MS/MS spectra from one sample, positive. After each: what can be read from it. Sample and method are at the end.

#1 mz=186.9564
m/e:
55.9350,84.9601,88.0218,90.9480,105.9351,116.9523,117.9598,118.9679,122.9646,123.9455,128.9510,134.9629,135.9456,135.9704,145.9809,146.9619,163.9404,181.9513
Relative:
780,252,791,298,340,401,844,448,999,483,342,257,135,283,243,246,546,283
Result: Likely inorganic or metal-containing ion. Estimated probability 0.80. Eluted at 11.9 min.

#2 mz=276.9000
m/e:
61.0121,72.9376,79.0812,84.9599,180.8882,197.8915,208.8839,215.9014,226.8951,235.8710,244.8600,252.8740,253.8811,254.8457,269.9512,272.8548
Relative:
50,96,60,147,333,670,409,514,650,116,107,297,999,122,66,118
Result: Likely inorganic or metal-containing ion. Estimated probability 0.80. Eluted at 11.9 min.

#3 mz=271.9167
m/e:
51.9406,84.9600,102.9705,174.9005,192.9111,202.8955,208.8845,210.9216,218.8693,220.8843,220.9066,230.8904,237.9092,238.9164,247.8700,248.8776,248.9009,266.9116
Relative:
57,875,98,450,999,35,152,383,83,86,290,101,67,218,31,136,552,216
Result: Likely inorganic or metal-containing ion. Estimated probability 0.80. Eluted at 11.9 min.

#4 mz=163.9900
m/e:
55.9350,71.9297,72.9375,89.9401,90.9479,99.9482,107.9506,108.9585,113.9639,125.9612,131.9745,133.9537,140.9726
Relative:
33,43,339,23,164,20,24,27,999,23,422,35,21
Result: Likely inorganic or metal-containing ion. Estimated probability 0.80. Eluted at 12.0 min.

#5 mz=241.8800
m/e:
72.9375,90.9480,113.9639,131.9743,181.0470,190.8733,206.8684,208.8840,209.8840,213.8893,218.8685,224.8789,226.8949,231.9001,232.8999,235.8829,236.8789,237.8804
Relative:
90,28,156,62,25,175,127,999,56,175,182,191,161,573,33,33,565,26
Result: Likely inorganic or metal-containing ion. Estimated probability 0.80. Eluted at 11.9 min.

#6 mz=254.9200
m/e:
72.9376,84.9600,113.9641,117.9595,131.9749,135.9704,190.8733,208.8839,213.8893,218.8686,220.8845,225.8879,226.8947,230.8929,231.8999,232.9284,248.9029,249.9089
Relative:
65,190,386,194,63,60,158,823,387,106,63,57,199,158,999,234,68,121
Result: Likely inorganic or metal-containing ion. Estimated probability 0.80. Eluted at 11.9 min.

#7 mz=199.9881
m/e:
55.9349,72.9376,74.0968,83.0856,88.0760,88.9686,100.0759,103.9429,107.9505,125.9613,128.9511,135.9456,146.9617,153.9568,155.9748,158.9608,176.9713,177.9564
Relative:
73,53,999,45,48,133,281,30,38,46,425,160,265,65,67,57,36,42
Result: Likely inorganic or metal-containing ion. Estimated probability 0.80. Eluted at 12.1 min.

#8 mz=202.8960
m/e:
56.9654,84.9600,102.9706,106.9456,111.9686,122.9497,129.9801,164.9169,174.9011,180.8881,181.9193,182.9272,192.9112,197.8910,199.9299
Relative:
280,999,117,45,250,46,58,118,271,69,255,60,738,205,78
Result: Likely inorganic or metal-containing ion. Estimated probability 0.80. Eluted at 12.0 min.

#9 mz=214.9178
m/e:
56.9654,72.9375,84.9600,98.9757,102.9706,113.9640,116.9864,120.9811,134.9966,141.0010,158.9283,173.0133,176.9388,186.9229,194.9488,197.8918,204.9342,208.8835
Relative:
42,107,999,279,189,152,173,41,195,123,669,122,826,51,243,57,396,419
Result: Likely inorganic or metal-containing ion. Estimated probability 0.80. Eluted at 12.0 min.

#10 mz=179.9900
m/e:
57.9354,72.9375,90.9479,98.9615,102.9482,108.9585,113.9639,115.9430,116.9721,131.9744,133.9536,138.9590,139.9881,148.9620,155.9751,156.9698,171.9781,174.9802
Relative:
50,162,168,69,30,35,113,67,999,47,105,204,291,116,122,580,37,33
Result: Likely inorganic or metal-containing ion. Estimated probability 0.80. Eluted at 11.9 min.

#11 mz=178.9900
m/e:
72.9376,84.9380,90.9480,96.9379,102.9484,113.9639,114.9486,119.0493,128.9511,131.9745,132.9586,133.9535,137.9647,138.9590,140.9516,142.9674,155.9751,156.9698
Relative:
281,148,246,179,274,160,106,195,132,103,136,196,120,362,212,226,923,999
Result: Likely inorganic or metal-containing ion. Estimated probability 0.80. Eluted at 12.0 min.

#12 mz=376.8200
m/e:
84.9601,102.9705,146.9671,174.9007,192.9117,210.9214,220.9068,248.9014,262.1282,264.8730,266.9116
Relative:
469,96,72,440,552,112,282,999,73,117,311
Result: Likely inorganic or metal-containing ion. Estimated probability 0.80. Eluted at 12.1 min.

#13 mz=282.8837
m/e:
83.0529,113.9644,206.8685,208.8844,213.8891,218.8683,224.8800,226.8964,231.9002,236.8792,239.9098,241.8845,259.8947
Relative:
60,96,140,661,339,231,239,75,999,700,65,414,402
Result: Likely inorganic or metal-containing ion. Estimated probability 0.80. Eluted at 12.1 min.

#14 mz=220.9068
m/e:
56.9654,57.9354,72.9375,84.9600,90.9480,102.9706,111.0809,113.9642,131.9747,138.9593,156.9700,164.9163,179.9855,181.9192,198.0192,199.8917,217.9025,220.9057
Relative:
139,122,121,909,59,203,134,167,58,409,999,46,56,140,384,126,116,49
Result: Likely inorganic or metal-containing ion. Estimated probability 0.80. Eluted at 12.0 min.

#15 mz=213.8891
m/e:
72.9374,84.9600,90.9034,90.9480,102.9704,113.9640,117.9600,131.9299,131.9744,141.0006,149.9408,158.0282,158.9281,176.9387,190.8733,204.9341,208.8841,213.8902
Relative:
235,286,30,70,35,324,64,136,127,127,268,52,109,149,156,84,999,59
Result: Likely inorganic or metal-containing ion. Estimated probability 0.80. Eluted at 11.9 min.

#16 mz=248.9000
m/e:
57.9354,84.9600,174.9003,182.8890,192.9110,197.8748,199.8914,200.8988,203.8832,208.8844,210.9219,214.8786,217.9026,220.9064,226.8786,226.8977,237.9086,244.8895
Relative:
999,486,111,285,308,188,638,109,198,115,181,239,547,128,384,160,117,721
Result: Likely inorganic or metal-containing ion. Estimated probability 0.80. Eluted at 11.9 min.

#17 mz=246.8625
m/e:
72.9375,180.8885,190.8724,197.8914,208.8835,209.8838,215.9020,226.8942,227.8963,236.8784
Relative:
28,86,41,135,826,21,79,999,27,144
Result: Likely inorganic or metal-containing ion. Estimated probability 0.80. Eluted at 12.2 min.

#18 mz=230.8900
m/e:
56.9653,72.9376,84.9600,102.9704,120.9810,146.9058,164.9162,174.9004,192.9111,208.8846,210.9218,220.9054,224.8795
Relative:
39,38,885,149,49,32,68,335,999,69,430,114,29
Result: Likely inorganic or metal-containing ion. Estimated probability 0.80. Eluted at 11.9 min.

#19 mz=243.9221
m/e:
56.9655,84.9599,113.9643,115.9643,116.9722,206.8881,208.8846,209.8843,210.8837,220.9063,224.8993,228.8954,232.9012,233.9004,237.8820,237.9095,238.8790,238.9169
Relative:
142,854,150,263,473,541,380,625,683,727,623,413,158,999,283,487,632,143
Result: Likely inorganic or metal-containing ion. Estimated probability 0.65. Eluted at 12.0 min.

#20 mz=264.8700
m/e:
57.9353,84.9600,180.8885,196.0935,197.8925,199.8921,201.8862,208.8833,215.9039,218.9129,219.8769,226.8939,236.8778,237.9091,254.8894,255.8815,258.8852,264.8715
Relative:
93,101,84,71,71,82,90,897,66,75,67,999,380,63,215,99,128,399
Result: Likely inorganic or metal-containing ion. Estimated probability 0.80. Eluted at 12.0 min.

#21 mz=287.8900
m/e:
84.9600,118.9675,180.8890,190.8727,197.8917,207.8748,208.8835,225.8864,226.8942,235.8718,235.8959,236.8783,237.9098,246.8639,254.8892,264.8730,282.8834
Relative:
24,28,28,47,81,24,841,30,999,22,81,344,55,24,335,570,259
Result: Likely inorganic or metal-containing ion. Estimated probability 0.80. Eluted at 11.9 min.

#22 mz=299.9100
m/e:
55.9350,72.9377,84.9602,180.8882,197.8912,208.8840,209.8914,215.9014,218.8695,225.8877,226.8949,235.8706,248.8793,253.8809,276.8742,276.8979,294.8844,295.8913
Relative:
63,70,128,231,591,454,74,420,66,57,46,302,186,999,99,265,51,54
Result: Likely inorganic or metal-containing ion. Estimated probability 0.80. Eluted at 11.9 min.

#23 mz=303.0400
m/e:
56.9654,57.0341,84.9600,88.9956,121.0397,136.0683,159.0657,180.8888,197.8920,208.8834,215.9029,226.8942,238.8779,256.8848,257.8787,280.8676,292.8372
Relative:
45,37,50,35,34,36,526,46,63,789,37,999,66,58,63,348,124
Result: Likely inorganic or metal-containing ion. Estimated probability 0.80. Eluted at 12.0 min.

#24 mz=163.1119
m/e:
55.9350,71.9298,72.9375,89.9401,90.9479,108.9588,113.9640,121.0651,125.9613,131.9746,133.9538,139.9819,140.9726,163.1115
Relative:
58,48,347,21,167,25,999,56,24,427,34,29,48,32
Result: Likely inorganic or metal-containing ion. Estimated probability 0.80. Eluted at 12.1 min.

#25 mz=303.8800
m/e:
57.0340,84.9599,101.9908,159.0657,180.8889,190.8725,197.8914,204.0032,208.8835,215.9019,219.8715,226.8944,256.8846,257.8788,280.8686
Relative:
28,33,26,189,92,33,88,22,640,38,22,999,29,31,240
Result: Likely inorganic or metal-containing ion. Estimated probability 0.80. Eluted at 12.0 min.

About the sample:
Instrument: Q Exactive
Study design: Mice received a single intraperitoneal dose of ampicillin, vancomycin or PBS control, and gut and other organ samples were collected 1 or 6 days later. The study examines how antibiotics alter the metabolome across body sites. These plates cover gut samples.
Run type: blank
Method: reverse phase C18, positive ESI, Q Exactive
Study: ABX 3D Mouse Plates 1-16
MassIVE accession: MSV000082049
